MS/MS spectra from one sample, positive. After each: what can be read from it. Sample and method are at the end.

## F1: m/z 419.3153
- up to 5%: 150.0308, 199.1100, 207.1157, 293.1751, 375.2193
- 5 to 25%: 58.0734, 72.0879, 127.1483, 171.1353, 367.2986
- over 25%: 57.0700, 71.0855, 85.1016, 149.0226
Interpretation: Formula candidates: C26H43O4+ 0.80. Assuming C26H43O4+: main product ions: 149.0226 C8H5O3+, 127.1483 C9H19+, 85.1016 C6H13+, 71.0855 C5H11+, 57.0700 C4H9+. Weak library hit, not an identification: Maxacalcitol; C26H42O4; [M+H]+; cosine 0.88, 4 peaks. tR 676 s.

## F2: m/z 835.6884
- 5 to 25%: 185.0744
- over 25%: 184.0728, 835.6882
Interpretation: Ion formula probably C46H96N2O8P+. tR 684 s.
Peaks: 835.6882 C46H96N2O8P+ (precursor); 184.0728 C5H15NO4P+

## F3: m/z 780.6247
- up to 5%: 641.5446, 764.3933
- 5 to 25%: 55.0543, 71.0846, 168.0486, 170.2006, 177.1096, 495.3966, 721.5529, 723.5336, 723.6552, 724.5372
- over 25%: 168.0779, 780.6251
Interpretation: Low-mass fragments fit 71.0846 C5H11+, 55.0543 C4H7+. tR 688 s.

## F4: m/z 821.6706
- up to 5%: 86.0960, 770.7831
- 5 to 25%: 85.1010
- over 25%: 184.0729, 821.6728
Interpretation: Ion C45H94N2O8P+, likely [M+H]+ of C45H93N2O8P; structure open. tR 698 s.
Peaks: 821.6728 C45H94N2O8P+ (precursor); 184.0729 C5H15NO4P+; 85.1010 C6H13+

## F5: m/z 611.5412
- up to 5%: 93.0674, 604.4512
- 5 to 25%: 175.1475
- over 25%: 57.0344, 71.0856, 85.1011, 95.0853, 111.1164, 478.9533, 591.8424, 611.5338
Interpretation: Formula candidates: C41H71O3+ 0.55. The first would be C41H70O3 as [M+H]+. Assuming C41H71O3+: assigned ions: 175.1475 C13H19+, 111.1164 C8H15+, 95.0853 C7H11+, 85.1011 C6H13+, 71.0856 C5H11+, 57.0344 C3H5O+. tR 706 s.

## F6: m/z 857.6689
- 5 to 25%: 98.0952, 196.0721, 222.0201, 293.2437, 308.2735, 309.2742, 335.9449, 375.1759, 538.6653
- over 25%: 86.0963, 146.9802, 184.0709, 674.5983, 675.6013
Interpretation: Ion C46H95N2NaO8P+, likely [M+Na]+ of C46H95N2O8P; structure open. Another ion of the same compound would help confirm this. tR 707 s.
Peaks: 309.2742 C18H38NaO2+; 86.0963 C5H12N+

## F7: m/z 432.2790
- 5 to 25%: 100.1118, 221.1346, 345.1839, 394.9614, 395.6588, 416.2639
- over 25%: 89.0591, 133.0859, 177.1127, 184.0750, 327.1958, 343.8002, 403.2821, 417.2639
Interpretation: Ion formula probably C18H42NO10+. A better scan would help confirm this. tR 710 s.
Peaks: 184.0750 C12H10NO+; 177.1127 C8H17O4+; 133.0859 C6H13O3+; 89.0591 C4H9O2+

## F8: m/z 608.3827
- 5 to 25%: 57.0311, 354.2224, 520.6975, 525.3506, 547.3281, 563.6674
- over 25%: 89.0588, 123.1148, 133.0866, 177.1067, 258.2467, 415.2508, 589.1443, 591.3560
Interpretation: Ion formula probably C26H58NO14+. A better scan would help confirm this. tR 714 s.

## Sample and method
Mass spectrometer: 6545 Q-TOF LC/MS
Method: methanol blank
Run type: blank
Study: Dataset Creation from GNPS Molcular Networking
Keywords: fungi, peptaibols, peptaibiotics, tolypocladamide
